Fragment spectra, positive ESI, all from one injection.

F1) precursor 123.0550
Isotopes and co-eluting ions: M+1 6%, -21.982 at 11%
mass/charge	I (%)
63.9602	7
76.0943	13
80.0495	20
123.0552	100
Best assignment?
C6H7N2O+; most likely C6H6N2O as [M+H]+. No structure assigned. (p = 0.77). tR 712 s. CE 50.
Annotated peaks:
- 123.0552 C6H7N2O+ precursor
- 80.0495 C5H6N+ (HNCO lost)
Candidates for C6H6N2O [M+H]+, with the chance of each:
- Nicotinamide, NC(=O)c1cccnc1 32%
- 4H-pyrrolo[1,2-e][1,2,5]oxadiazine, C1=NOc2cccn2C1 16%
- Isonicotinamide, NC(=O)c1ccncc1 9%
- none of these 43%

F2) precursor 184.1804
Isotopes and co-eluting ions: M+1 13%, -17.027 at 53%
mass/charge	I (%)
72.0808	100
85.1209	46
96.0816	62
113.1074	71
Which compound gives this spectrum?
C10H22N3+; most likely C10H21N3 as [M+H]+. No structure assigned. (p = 0.72). tR 712 s. CE 50.
Annotated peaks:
- 113.1074 C6H13N2+ (C4H9N lost)
- 96.0816 C6H10N+ (C4H12N2 lost)
- 72.0808 C4H10N+

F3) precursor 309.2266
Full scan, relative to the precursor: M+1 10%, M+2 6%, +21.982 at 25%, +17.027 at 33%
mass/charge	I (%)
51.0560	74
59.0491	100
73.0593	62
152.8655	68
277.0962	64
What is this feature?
Tentative composition C15H33O6+. Much of the strong signal is not assigned to this ion. tR 714 s. CE 50.

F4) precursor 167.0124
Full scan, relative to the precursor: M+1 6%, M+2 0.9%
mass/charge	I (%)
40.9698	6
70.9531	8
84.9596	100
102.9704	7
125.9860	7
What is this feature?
Reads as inorganic or metal-containing ion. (p = 0.65). tR 711 s. CE 50.

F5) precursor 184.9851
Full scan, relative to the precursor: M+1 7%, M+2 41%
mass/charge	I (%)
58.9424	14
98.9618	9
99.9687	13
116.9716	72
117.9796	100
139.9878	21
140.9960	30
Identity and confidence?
Reads as inorganic or metal-containing ion. (p = 0.80). tR 711 s. CE 50.

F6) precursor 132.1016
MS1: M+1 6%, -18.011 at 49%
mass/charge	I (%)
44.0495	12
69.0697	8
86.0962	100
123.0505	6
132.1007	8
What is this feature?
[M+H]+ of C6H13NO2; probably Leucine, CC(C)CC(N)C(=O)O or a near isomer. (p = 0.82). tR 714 s. CE 50.
Annotated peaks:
- 132.1007 C6H14NO2+ precursor
- 86.0962 C5H12N+ (CH2O2 lost)
- 69.0697 C5H9+ (CH5NO2 lost)
- 44.0495 C2H6N+ (C4H8O2 lost)
Candidates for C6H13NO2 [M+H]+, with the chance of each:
- Leucine, CC(C)CC(N)C(=O)O 82%
- none of these 18%

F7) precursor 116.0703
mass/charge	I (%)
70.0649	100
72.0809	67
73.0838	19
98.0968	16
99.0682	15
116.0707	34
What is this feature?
C5H10NO2+; most likely C5H9NO2 as [M+H]+. No structure assigned. (p = 0.78) The spectrum may be mixed. tR 712 s. CE 50.
Annotated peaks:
- 116.0707 C5H10NO2+ precursor
- 72.0809 C4H10N+ (CO2 lost)
- 70.0649 C4H8N+ (CH2O2 lost)

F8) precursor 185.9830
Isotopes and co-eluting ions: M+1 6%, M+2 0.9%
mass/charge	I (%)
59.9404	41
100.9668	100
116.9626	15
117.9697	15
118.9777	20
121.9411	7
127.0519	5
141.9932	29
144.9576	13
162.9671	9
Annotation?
Reads as inorganic or metal-containing ion. (p = 0.80). tR 711 s. CE 50.

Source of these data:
Acquired on: Thermo Orbitrap Exploris 240
Run type: blank
Dataset: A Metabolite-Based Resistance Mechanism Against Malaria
